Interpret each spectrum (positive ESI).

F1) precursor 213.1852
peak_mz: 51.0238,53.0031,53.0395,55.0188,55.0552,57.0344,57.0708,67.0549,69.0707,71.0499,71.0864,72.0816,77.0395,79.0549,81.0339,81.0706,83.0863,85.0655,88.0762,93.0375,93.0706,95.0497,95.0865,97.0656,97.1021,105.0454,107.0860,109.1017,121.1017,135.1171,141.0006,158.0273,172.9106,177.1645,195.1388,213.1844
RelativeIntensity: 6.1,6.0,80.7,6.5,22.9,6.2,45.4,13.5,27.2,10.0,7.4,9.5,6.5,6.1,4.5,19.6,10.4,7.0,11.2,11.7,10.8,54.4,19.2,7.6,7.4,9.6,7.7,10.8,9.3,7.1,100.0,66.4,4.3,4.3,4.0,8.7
Likely formula C13H24O2 ([M+H]+, ion C13H25O2+). Estimated probability 0.78. tR 0.3 min.
Peaks:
51.0238 = C4H3+
53.0031 = C3HO+
53.0395 = C4H5+
55.0188 = C3H3O+
55.0552 = C4H7+
57.0344 = C3H5O+
57.0708 = C4H9+
67.0549 = C5H7+
69.0707 = C5H9+
71.0499 = C4H7O+
71.0864 = C5H11+
77.0395 = C6H5+
79.0549 = C6H7+
81.0339 = C5H5O+
81.0706 = C6H9+
83.0863 = C6H11+
85.0655 = C5H9O+
93.0706 = C7H9+
95.0497 = C6H7O+
95.0865 = C7H11+
97.0656 = C6H9O+
97.1021 = C7H13+
107.0860 = C8H11+
109.1017 = C8H13+
135.1171 = C10H15+ (loss of C3H10O2)
177.1645 = C13H21+ (loss of 2 H2O)
213.1844 = C13H25O2+ (precursor)

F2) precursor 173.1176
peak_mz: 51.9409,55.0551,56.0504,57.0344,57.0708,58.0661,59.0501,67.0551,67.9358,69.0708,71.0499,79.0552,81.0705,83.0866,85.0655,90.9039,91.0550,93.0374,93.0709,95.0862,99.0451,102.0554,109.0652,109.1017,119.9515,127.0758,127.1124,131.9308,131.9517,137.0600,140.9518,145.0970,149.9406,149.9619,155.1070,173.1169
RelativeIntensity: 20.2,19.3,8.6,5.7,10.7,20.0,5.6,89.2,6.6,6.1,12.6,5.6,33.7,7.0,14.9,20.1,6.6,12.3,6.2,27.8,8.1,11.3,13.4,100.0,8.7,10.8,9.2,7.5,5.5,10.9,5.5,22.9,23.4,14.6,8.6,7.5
Likely formula C9H16O3 ([M+H]+, ion C9H17O3+). Estimated probability 0.86. tR 0.3 min.
Peaks:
55.0551 = C4H7+
57.0344 = C3H5O+
57.0708 = C4H9+
59.0501 = C3H7O+
67.0551 = C5H7+
69.0708 = C5H9+
71.0499 = C4H7O+
79.0552 = C6H7+ (loss of C3H10O3)
81.0705 = C6H9+ (loss of C3H8O3)
83.0866 = C6H11+ (loss of C3H6O3)
85.0655 = C5H9O+ (loss of C4H8O2)
91.0550 = C7H7+ (loss of C2H10O3)
93.0709 = C7H9+ (loss of C2H8O3)
95.0862 = C7H11+ (loss of C2H6O3)
99.0451 = C5H7O2+ (loss of C4H10O)
109.0652 = C7H9O+ (loss of C2H8O2)
109.1017 = C8H13+ (loss of CH2O2 + H2O)
127.0758 = C7H11O2+ (loss of C2H6O)
127.1124 = C8H15O+ (loss of CH2O2)
155.1070 = C9H15O2+ (loss of H2O)
173.1169 = C9H17O3+ (precursor)

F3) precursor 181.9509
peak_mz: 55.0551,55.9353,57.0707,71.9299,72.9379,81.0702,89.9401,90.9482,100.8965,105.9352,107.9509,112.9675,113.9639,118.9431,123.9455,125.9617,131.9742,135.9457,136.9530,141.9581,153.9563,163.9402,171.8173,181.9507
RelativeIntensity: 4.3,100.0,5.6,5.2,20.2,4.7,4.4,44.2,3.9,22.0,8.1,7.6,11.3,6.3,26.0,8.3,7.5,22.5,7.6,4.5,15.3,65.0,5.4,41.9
Likely inorganic or metal-containing ion. Estimated probability 0.80. tR 0.7 min.

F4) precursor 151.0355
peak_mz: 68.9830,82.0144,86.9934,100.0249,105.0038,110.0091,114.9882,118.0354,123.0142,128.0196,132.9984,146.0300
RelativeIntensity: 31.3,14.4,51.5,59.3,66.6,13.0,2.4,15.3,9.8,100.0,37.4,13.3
Probably not a sample metabolite as such: magnesium adduct ion, MgC5H7N2O2+. Estimated probability 0.79. tR 0.7 min.

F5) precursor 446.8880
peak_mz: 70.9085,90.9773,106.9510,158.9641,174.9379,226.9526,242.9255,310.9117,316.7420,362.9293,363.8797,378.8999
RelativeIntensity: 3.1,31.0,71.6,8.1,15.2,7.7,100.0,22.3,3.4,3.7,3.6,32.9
Likely inorganic or metal-containing ion. Estimated probability 0.80. tR 0.8 min.

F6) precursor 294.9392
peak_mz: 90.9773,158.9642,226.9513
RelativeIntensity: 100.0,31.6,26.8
Likely inorganic or metal-containing ion. Estimated probability 0.80. tR 0.8 min.

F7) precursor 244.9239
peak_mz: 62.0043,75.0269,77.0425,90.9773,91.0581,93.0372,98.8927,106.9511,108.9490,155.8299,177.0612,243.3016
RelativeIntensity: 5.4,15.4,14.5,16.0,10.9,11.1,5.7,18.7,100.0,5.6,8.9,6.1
Likely inorganic or metal-containing ion. Estimated probability 0.80. tR 0.8 min.

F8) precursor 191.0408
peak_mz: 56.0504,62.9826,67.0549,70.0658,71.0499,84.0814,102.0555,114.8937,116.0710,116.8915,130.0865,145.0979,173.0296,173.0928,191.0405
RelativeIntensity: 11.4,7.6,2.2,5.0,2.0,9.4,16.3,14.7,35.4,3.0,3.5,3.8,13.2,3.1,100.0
No annotation. tR 0.8 min.

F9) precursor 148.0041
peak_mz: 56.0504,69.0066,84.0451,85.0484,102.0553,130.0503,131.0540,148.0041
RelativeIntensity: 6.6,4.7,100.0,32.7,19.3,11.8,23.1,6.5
Ion formula C2H7NNaO3S+; adduct and structure open. Another ion of the same compound would help confirm this. Much of the strong signal is not assigned to this ion. tR 0.8 min.

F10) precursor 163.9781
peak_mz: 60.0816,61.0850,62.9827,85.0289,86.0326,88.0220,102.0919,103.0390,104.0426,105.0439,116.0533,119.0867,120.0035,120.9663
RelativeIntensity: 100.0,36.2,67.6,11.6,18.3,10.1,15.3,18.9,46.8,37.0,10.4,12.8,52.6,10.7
Not annotated. tR 0.8 min.

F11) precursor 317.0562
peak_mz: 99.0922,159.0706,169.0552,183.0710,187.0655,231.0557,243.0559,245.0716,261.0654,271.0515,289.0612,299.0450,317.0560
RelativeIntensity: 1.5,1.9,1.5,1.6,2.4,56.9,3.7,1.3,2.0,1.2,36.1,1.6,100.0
Mass differences fit C3H2O3 to 231.0557. Ranked ion formulas (unconfirmed): C9H19O8P2+ (89% of fragment height). tR 0.9 min.

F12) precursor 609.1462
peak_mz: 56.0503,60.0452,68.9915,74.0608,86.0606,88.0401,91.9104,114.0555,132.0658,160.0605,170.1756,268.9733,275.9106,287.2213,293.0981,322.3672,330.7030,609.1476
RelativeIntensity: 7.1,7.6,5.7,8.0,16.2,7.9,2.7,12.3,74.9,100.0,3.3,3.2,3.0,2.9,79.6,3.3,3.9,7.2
Unknown. tR 0.9 min.

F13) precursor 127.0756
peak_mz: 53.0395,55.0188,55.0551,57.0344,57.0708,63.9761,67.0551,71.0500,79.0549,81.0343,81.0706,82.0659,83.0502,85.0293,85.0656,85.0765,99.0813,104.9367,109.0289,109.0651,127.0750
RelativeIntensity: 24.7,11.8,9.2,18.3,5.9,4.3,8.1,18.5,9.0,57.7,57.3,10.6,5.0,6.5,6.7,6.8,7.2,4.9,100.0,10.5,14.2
Ion formula C7H11O2+; adduct and structure open. Estimated probability 0.99. tR 1.0 min.
Peaks:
53.0395 = C4H5+ (loss of C3H6O2)
55.0188 = C3H3O+ (loss of C4H8O)
55.0551 = C4H7+ (loss of C3H4O2)
57.0344 = C3H5O+ (loss of C4H6O)
57.0708 = C4H9+ (loss of C3H2O2)
67.0551 = C5H7+ (loss of C2H4O2)
71.0500 = C4H7O+ (loss of C3H4O)
79.0549 = C6H7+ (loss of CH4O2)
81.0343 = C5H5O+ (loss of C2H6O)
81.0706 = C6H9+ (loss of CH2O2)
83.0502 = C5H7O+ (loss of C2H4O)
85.0293 = C4H5O2+ (loss of C3H6)
85.0656 = C5H9O+ (loss of C2H2O)
99.0813 = C6H11O+ (loss of CO)
109.0651 = C7H9O+ (loss of H2O)
127.0750 = C7H11O2+ (precursor)

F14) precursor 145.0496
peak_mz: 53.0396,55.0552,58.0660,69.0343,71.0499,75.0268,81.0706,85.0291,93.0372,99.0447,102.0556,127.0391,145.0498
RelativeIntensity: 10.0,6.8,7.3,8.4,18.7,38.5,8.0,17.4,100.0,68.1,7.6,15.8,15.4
Ion formula C6H9O4+; adduct and structure open. tR 1.1 min.

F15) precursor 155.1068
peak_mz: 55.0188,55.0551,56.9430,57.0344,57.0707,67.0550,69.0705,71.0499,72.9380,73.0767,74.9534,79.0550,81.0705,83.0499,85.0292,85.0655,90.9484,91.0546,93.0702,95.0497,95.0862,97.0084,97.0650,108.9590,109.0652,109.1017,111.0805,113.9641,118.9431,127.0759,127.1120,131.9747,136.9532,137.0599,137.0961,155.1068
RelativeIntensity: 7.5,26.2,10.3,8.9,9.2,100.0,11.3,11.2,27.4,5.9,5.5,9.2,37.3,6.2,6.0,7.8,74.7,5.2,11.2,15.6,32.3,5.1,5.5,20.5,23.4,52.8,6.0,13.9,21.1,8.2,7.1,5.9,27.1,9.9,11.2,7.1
Likely formula C9H14O2 ([M+H]+, ion C9H15O2+). Estimated probability 0.83. tR 1.1 min.
Peaks:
55.0188 = C3H3O+
55.0551 = C4H7+
57.0344 = C3H5O+ (loss of C6H10O)
57.0707 = C4H9+ (loss of C5H6O2)
67.0550 = C5H7+ (loss of C4H8O2)
69.0705 = C5H9+ (loss of C4H6O2)
71.0499 = C4H7O+ (loss of C5H8O)
79.0550 = C6H7+ (loss of C3H8O2)
81.0705 = C6H9+ (loss of C3H6O2)
83.0499 = C5H7O+ (loss of C4H8O)
85.0292 = C4H5O2+ (loss of C5H10)
85.0655 = C5H9O+ (loss of C4H6O)
91.0546 = C7H7+ (loss of C2H8O2)
93.0702 = C7H9+ (loss of C2H6O2)
95.0497 = C6H7O+ (loss of C3H8O)
95.0862 = C7H11+ (loss of C2H4O2)
97.0650 = C6H9O+ (loss of C3H6O)
109.0652 = C7H9O+ (loss of C2H6O)
109.1017 = C8H13+ (loss of CH2O2)
111.0805 = C7H11O+ (loss of C2H4O)
127.0759 = C7H11O2+ (loss of C2H4)
127.1120 = C8H15O+ (loss of CO)
137.0961 = C9H13O+ (loss of H2O)
155.1068 = C9H15O2+ (precursor)

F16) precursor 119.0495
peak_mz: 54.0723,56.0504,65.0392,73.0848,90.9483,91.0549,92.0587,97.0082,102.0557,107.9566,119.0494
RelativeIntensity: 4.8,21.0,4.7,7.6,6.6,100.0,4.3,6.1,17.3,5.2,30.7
Ion formula probably C8H7O+. Another ion of the same compound would help confirm this. Estimated probability 0.72. tR 1.4 min.
Peaks:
65.0392 = C5H5+ (loss of C3H2O)
91.0549 = C7H7+ (loss of CO)
119.0494 = C8H7O+ (precursor)

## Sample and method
Instrument: Q Exactive
Sample metadata: run type: pooled QC
Title: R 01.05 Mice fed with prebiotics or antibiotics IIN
